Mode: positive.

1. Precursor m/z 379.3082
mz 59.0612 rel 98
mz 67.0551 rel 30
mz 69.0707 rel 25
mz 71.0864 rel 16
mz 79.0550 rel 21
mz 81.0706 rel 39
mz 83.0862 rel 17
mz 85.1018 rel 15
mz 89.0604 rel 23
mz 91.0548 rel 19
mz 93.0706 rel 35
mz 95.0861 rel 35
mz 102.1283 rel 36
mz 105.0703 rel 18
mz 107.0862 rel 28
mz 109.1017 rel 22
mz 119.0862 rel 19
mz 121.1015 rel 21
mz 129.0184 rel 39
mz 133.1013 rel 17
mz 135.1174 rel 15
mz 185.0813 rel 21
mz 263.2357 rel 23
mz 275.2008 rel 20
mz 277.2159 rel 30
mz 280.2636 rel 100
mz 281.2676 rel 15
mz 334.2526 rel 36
Neutral losses: C2H7N to 334.2526. By mass alone: 135.1174 C10H15+, 133.1013 C10H13+, 121.1015 C9H13+, 119.0862 C9H11+, 109.1017 C8H13+, 107.0862 C8H11+, 105.0703 C8H9+, 102.1283 C6H16N+, 95.0861 C7H11+, 93.0706 C7H9+, 91.0548 C7H7+, 89.0604 C4H9O2+, 85.1018 C6H13+, 83.0862 C6H11+, 81.0706 C6H9+, 79.0550 C6H7+, 71.0864 C5H11+, 69.0707 C5H9+, 67.0551 C5H7+, 59.0612 C2H7N2+. Commonly read as 91.0548 (benzyl or tropylium), 89.0604 (polyethylene glycol unit), though other structures fit. No formula scored well. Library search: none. Elutes at 1.2 min.

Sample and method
Organism or sample type: Homo sapiens
Study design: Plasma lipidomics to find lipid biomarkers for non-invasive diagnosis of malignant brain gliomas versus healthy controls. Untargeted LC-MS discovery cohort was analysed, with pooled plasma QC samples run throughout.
Material: plasma
Extract: chloroform/methanol (2:1)
Project: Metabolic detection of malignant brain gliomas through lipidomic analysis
Tags: Malignant brain gliomas, Lipidomics
Repository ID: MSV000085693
